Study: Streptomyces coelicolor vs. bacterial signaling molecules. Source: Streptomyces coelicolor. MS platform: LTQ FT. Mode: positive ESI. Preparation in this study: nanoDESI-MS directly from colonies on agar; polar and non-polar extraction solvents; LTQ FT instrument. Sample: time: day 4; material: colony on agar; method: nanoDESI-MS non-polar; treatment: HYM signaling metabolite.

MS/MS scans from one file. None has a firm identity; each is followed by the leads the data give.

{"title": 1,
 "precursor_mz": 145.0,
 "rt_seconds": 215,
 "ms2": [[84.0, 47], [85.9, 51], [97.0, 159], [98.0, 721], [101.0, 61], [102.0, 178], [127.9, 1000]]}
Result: Likely inorganic or metal-containing ion. (p = 0.65)

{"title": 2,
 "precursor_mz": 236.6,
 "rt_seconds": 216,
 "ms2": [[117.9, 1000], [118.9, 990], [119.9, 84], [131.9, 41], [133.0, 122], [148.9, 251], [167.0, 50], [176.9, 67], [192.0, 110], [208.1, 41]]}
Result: Likely inorganic or metal-containing ion. (p = 0.65)

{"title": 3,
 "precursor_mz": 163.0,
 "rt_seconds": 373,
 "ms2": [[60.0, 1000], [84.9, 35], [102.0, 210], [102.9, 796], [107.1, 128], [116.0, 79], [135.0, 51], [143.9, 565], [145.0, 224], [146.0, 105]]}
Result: Likely inorganic or metal-containing ion. (p = 0.65)

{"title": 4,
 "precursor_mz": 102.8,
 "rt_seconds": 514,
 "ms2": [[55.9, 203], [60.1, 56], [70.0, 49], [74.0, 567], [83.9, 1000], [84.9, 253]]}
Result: Likely inorganic or metal-containing ion. (p = 0.65)

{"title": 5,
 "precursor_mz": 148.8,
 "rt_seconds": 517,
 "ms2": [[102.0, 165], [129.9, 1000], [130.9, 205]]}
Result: Likely inorganic or metal-containing ion. (p = 0.65)

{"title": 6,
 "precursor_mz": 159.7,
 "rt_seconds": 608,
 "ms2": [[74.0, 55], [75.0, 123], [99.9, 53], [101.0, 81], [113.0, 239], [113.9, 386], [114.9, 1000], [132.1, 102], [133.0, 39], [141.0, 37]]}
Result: Likely inorganic or metal-containing ion. (p = 0.65)

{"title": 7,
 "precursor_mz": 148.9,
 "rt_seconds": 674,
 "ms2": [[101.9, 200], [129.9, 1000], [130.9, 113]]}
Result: Likely inorganic or metal-containing ion. (p = 0.65)

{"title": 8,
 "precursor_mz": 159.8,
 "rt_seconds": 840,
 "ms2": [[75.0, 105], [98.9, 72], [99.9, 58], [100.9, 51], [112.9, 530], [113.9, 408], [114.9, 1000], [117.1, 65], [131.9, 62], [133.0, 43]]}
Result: Likely inorganic or metal-containing ion. (p = 0.65)

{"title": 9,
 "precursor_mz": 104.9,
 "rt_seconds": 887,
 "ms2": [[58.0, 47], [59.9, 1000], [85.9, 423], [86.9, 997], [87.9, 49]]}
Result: Likely inorganic or metal-containing ion. (p = 0.65)

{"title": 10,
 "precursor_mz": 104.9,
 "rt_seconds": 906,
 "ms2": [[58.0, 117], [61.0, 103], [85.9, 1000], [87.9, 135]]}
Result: Likely inorganic or metal-containing ion. (p = 0.65)

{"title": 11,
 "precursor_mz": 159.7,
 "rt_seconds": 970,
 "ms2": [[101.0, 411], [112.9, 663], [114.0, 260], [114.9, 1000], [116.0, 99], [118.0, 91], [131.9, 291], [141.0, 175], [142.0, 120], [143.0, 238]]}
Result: Likely inorganic or metal-containing ion. (p = 0.65)

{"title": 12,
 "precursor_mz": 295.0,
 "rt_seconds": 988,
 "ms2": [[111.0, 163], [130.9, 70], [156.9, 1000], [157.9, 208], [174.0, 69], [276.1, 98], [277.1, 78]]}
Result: Likely inorganic or metal-containing ion. (p = 0.65)

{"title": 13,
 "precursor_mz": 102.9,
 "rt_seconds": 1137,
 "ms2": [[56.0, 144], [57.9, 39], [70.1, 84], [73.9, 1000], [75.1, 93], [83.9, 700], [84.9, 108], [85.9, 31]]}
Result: Likely inorganic or metal-containing ion. (p = 0.65)
